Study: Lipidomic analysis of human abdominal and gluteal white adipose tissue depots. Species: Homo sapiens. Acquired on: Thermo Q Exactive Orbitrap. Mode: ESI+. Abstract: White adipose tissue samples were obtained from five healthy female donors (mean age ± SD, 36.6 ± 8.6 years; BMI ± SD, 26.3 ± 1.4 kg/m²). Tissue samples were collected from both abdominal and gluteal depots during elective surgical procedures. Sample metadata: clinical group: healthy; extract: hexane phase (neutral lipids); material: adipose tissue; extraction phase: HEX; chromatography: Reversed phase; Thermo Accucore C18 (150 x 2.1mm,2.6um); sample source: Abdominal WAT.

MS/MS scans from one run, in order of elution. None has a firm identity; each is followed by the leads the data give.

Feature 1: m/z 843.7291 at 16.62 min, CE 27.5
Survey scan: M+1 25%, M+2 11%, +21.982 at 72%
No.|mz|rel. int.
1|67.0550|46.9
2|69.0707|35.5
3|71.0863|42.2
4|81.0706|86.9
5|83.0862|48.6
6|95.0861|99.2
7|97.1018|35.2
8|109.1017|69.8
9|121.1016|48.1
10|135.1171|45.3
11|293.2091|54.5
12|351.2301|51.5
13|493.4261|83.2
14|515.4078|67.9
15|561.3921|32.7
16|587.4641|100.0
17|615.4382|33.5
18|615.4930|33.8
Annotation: Low-mass fragments fit 109.1017 C8H13+, 97.1018 C7H13+, 95.0861 C7H11+, 83.0862 C6H11+, 81.0706 C6H9+, 71.0863 C5H11+, 69.0707 C5H9+, 67.0550 C5H7+.

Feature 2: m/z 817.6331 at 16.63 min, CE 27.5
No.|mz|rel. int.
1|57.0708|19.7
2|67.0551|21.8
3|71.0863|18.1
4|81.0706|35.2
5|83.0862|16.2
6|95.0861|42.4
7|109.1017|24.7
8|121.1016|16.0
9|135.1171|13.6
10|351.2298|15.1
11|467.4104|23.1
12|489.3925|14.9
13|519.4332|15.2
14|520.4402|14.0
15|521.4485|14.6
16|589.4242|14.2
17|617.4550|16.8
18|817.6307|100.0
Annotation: Low-mass fragments fit 109.1017 C8H13+, 95.0861 C7H11+, 83.0862 C6H11+, 81.0706 C6H9+, 71.0863 C5H11+, 67.0551 C5H7+. The spectrum may be mixed.

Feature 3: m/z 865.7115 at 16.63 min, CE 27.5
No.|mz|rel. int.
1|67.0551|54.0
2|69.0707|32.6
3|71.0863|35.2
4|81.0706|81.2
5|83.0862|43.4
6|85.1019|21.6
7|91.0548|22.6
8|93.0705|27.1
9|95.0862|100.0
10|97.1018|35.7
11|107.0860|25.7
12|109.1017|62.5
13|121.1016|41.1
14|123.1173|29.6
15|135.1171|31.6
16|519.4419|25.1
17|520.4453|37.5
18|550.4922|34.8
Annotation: Tentative composition C55H94NO6+. The spectrum may be mixed.

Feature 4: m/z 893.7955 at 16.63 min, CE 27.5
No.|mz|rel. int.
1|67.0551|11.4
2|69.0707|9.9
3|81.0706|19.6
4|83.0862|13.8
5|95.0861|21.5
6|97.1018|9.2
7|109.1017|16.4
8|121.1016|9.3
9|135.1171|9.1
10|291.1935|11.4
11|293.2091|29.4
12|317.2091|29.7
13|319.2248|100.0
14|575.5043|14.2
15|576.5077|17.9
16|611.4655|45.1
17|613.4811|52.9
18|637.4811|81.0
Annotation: Low-mass fragments fit 109.1017 C8H13+, 97.1018 C7H13+, 95.0861 C7H11+, 83.0862 C6H11+, 81.0706 C6H9+, 69.0707 C5H9+, 67.0551 C5H7+. The spectrum may be mixed.

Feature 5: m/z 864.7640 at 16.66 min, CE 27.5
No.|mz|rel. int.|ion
1|67.0550|53.3|C5H7+
2|69.0707|29.4|C5H9+
3|71.0863|33.9|C5H11+
4|81.0706|81.6|C6H9+
5|83.0862|44.3|C6H11+
6|85.1019|24.5|C6H13+
7|93.0705|26.8|C7H9+
8|95.0861|100.0|C7H11+
9|97.1018|30.9|C7H13+
10|107.0861|23.0|C8H11+
11|109.1017|62.3|C8H13+
12|121.1016|36.0|
13|123.1172|32.8|
14|133.1015|22.7|C10H13+
15|135.1171|29.9|
16|519.4419|68.4|C33H59O4+
17|549.4888|38.0|C35H65O4+
18|577.5197|22.3|
Annotation: Ion C53H102NO7+, likely [M+NH4]+ of C53H98O7; structure open. Likely class: Glycerolipids. A better scan would help confirm this. The spectrum may be mixed.

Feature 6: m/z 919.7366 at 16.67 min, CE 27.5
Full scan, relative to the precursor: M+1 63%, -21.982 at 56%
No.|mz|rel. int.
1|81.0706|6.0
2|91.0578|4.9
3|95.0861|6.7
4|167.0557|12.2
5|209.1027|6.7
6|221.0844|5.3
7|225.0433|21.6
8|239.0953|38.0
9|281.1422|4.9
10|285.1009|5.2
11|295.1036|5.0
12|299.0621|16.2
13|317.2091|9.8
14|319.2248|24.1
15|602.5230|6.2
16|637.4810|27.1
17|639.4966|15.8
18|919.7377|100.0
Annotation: Tentative composition C57H100NaO7+.

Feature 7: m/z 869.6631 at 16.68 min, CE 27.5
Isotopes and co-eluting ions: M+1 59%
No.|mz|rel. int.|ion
1|67.0551|15.3|C5H7+
2|81.0706|22.3|C6H9+
3|83.0862|13.2|C6H11+
4|95.0861|30.1|C7H11+
5|109.1017|19.8|C8H13+
6|293.2093|24.0|C16H30NaO3+
7|321.2405|38.7|C18H34NaO3+
8|351.2299|18.5|C22H32NaO2+
9|519.4421|28.3|
10|541.4238|29.4|C33H58NaO4+
11|567.4409|10.5|C35H60NaO4+
12|587.4651|30.6|
13|589.4231|23.0|
14|613.4806|53.9|
15|641.5115|16.5|
16|647.5039|10.4|C41H68NaO4+
17|669.4866|32.7|C43H66NaO4+
18|869.6561|100.0|
Annotation: Ion formula C55H90NaO6+; adduct and structure open. Likely class: Glycerolipids.

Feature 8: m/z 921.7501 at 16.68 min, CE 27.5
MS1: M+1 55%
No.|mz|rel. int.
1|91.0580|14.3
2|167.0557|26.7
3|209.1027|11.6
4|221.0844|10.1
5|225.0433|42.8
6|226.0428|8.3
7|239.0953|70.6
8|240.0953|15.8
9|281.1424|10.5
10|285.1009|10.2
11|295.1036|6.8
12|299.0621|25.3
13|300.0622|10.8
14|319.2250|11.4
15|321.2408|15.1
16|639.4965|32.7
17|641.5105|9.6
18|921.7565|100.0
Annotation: Tentative composition C57H102NaO7+. A better scan would help confirm this.

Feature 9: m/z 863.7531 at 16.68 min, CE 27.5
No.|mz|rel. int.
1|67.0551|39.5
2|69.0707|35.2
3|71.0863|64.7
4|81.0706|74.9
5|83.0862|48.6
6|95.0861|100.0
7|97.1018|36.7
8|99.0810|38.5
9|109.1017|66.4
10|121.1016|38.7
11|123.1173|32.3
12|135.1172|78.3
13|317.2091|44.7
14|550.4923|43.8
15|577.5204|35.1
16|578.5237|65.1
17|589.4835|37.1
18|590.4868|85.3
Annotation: Tentative composition C53H100NO7+.

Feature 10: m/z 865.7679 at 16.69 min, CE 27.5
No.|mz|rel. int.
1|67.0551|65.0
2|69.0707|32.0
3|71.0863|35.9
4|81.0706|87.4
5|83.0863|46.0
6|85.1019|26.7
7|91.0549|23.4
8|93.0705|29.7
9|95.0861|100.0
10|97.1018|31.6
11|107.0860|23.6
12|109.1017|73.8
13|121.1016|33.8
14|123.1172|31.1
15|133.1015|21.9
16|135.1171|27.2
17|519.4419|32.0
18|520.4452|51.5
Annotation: Tentative composition C53H102NO7+. The spectrum may be mixed.

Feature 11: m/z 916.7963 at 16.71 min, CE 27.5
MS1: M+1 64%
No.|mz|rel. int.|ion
1|67.0550|64.1|C5H7+
2|69.0707|37.9|C5H9+
3|81.0706|93.2|C6H9+
4|83.0862|44.7|C6H11+
5|93.0704|40.7|C7H9+
6|95.0861|100.0|C7H11+
7|97.1017|36.2|C7H13+
8|107.0860|37.1|C8H11+
9|109.1016|62.6|C8H13+
10|119.0859|27.1|C9H11+
11|121.1015|60.9|
12|123.1171|32.3|
13|135.1171|55.2|
14|149.1327|29.7|
15|261.2216|33.0|C18H29O+
16|601.5197|45.2|
17|603.5350|32.5|
18|617.5142|46.3|
Annotation: Tentative composition C57H106NO7+.

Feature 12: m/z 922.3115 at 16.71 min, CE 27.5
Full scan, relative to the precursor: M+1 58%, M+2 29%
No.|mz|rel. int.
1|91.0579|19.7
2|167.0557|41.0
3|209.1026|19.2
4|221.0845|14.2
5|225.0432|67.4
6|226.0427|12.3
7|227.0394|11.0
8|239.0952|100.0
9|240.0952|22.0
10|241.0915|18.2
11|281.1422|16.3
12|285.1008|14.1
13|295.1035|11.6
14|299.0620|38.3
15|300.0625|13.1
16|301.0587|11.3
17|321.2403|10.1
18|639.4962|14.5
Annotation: Likely siloxane background ion.

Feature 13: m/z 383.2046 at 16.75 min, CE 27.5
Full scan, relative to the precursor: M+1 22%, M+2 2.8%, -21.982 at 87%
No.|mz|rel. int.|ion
1|57.0707|1.2|C4H9+
2|67.0550|0.8|C5H7+
3|69.0706|0.8|C5H9+
4|71.0863|1.7|C5H11+
5|81.0706|1.7|C6H9+
6|85.1020|0.7|C6H13+
7|95.0863|1.6|C7H11+
8|96.9633|0.9|
9|109.1017|0.7|C8H13+
10|120.9877|0.9|
11|181.0842|0.6|
12|207.0632|0.9|C9H12NaO4+
13|225.0736|0.6|
14|253.0685|0.7|
15|267.1208|6.3|C12H20NaO5+
16|281.1363|4.4|C13H22NaO5+
17|327.1418|15.5|C14H24NaO7+
18|383.2047|100.0|C18H32NaO7+ (precursor)
Annotation: Likely Tributyl citrate, CCCCOC(=O)CC(O)(CC(=O)OCCCC)C(=O)OCCCC (C18H32O7, [M+Na]+). Likely class: Carboxylic acids and derivatives.
Candidates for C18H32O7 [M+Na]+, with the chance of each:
- Tributyl citrate, CCCCOC(=O)CC(O)(CC(=O)OCCCC)C(=O)OCCCC: 0.88
- tris(2-methylpropyl) 2-hydroxypropane-1,2,3-tricarboxylate, CC(C)COC(=O)CC(O)(CC(=O)OCC(C)C)C(=O)OCC(C)C: 0.06
- none of these: 0.06

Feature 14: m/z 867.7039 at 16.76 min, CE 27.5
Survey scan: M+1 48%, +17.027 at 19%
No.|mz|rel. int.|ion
1|67.0550|7.8|C5H7+
2|69.0706|6.3|C5H9+
3|81.0706|13.6|C6H9+
4|83.0862|8.0|C6H11+
5|95.0861|15.1|C7H11+
6|109.1017|8.7|C8H13+
7|121.1016|7.2|
8|291.1933|10.7|
9|293.2091|14.6|C16H30NaO3+
10|319.2247|10.3|
11|549.4886|8.0|
12|550.4923|12.5|
13|576.5076|7.3|
14|578.5230|7.3|
15|585.4497|8.1|C35H62NaO5+
16|587.4655|6.6|C35H64NaO5+
17|611.4655|24.2|C37H64NaO5+
18|867.7056|100.0|C53H96NaO7+ (precursor)
Annotation: Tentative composition C53H96NaO7+.

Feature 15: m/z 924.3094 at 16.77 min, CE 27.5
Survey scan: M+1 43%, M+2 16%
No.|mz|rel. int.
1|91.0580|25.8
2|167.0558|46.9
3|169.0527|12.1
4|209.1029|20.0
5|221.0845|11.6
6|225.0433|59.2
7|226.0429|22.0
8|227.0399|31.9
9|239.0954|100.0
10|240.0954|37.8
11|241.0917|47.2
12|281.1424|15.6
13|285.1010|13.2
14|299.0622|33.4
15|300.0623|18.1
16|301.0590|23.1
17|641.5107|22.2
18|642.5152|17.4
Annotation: Unknown.

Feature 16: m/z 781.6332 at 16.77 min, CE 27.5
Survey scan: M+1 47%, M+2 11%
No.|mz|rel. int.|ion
1|57.0708|4.5|C4H9+
2|67.0551|4.4|C5H7+
3|69.0706|4.0|C5H9+
4|71.0863|4.2|C5H11+
5|81.0706|9.5|C6H9+
6|83.0863|4.9|C6H11+
7|95.0862|10.7|C7H11+
8|96.9646|4.2|
9|97.1019|4.5|C7H13+
10|109.1017|6.1|C8H13+
11|121.1017|4.7|
12|123.1173|4.4|
13|135.1172|4.1|
14|479.4106|10.5|
15|501.3922|9.3|C30H54NaO4+
16|513.3925|4.4|C31H54NaO4+
17|559.4729|3.8|
18|781.6330|100.0|C48H86NaO6+ (precursor)
Annotation: Tentative composition C48H86NaO6+.

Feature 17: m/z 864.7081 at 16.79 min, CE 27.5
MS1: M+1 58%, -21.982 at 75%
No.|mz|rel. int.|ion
1|67.0551|52.0|C5H7+
2|69.0707|38.5|C5H9+
3|71.0863|37.5|C5H11+
4|81.0706|84.5|C6H9+
5|83.0863|54.0|C6H11+
6|85.1019|23.9|C6H13+
7|93.0705|26.2|C7H9+
8|95.0861|100.0|C7H11+
9|97.1018|40.5|C7H13+
10|109.1017|64.2|C8H13+
11|121.1016|42.4|
12|123.1172|37.6|
13|135.1171|33.0|
14|519.4419|52.0|C33H59O4+
15|549.4888|26.7|C35H65O4+
16|565.4831|29.4|
17|577.5199|57.5|C37H69O4+
18|591.4987|47.3|
Annotation: Tentative composition C55H94NO6+.

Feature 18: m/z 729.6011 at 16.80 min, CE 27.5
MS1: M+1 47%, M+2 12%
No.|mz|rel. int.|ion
1|57.0708|8.3|C4H9+
2|69.0707|4.5|C5H9+
3|71.0864|8.4|C5H11+
4|81.0706|7.1|C6H9+
5|83.0863|6.6|C6H11+
6|85.1019|5.5|C6H13+
7|95.0861|10.2|C7H11+
8|109.1017|7.2|C8H13+
9|135.1172|7.2|
10|425.3636|5.3|
11|451.3793|7.4|
12|465.3948|7.6|
13|473.3611|7.6|C28H50NaO4+
14|479.4102|5.1|
15|487.3770|6.8|C29H52NaO4+
16|507.4417|5.5|
17|529.4244|5.3|C32H58NaO4+
18|729.6016|100.0|C44H82NaO6+ (precursor)
Annotation: Tentative composition C44H82NaO6+.

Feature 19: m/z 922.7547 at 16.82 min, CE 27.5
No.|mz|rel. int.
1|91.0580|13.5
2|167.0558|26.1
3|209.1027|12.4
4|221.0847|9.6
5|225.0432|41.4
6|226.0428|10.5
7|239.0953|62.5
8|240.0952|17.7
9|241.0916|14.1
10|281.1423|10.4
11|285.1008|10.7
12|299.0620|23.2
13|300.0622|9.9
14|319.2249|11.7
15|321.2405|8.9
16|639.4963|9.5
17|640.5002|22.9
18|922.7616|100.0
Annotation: Tentative composition C57H102NaO7+. The selected precursor is its M+1 isotope peak. The spectrum may be mixed.

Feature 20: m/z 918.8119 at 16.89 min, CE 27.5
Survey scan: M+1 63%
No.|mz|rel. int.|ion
1|67.0550|24.9|C5H7+
2|69.0707|20.4|C5H9+
3|81.0706|40.3|C6H9+
4|83.0862|26.8|C6H11+
5|93.0705|10.5|C7H9+
6|95.0861|47.2|C7H11+
7|97.1018|21.7|C7H13+
8|109.1017|29.4|C8H13+
9|111.1173|11.5|C8H15+
10|121.1016|23.8|
11|123.1172|15.2|
12|135.1171|21.9|
13|149.1328|11.6|
14|263.2374|12.0|C18H31O+
15|265.2530|19.6|C18H33O+
16|339.2899|16.8|C21H39O3+
17|601.5201|100.0|C39H69O4+
18|603.5356|63.9|C39H71O4+
Annotation: Tentative composition C57H108NO7+.

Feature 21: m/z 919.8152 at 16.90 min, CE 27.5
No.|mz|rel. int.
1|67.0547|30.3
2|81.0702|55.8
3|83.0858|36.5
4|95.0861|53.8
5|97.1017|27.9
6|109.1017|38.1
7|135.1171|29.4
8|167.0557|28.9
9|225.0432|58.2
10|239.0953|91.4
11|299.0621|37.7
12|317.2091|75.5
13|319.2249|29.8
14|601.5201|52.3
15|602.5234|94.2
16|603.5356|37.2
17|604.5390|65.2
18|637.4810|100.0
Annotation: Tentative composition C57H108NO7+. The selected precursor is its M+1 isotope peak. The spectrum may be mixed.

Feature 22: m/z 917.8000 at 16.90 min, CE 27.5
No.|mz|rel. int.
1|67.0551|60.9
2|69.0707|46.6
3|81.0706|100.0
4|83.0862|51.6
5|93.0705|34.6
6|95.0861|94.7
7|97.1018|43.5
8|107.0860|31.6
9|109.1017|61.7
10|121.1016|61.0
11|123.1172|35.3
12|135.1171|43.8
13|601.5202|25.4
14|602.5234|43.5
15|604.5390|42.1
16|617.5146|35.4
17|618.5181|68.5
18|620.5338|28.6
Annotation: Tentative composition C57H106NO7+.

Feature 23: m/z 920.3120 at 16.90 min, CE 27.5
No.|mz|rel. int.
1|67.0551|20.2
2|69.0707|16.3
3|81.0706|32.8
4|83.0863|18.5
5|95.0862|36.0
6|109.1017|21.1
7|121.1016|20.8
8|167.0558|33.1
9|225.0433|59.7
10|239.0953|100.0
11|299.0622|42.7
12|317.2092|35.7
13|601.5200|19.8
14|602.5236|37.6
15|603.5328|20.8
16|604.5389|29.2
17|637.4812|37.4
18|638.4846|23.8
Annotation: Likely siloxane background ion. A better scan would help confirm this. The spectrum may be mixed.

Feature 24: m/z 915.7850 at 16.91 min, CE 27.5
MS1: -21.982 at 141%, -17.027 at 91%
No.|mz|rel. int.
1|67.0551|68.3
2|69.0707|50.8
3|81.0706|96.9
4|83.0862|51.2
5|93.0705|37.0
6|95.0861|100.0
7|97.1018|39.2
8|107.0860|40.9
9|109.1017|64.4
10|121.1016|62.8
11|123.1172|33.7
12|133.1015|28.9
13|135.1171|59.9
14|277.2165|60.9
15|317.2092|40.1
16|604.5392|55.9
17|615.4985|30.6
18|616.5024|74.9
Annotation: Tentative composition C57H104NO7+.

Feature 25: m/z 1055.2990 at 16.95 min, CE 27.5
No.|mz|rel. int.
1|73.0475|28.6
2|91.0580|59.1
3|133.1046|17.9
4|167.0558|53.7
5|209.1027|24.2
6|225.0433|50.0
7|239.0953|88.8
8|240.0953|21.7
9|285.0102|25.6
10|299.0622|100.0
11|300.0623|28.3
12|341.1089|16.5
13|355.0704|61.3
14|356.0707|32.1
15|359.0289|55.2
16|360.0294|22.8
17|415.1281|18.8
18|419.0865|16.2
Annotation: Likely siloxane background ion.
